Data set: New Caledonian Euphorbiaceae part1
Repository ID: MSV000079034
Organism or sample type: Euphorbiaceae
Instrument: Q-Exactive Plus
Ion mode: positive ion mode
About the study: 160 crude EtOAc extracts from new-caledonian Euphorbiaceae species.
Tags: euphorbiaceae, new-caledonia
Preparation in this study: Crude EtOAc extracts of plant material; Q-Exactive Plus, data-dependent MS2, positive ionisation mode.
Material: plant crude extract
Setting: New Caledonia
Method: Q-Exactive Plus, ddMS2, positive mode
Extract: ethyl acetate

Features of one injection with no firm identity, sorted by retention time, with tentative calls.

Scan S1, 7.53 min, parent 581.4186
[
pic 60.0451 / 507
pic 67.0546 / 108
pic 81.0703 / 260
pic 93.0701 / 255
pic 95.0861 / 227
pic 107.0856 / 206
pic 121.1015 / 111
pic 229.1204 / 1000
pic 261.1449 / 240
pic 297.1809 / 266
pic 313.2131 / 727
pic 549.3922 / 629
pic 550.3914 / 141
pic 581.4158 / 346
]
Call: Fragments with one fitting formula: 107.0856 C8H11+, 95.0861 C7H11+, 93.0701 C7H9+, 81.0703 C6H9+, 67.0546 C5H7+. No formula scored well. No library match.

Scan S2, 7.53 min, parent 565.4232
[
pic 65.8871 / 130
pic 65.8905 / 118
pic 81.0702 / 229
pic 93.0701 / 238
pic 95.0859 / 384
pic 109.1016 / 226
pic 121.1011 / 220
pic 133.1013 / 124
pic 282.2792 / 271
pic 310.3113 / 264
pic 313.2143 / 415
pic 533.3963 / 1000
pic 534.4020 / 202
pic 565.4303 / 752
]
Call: Fragments with one fitting formula: 109.1016 C8H13+, 95.0859 C7H11+, 93.0701 C7H9+, 81.0702 C6H9+. No formula scored well. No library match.

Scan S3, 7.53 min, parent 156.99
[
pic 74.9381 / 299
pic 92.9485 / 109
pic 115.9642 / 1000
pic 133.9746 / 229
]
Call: Likely inorganic or metal-containing ion.
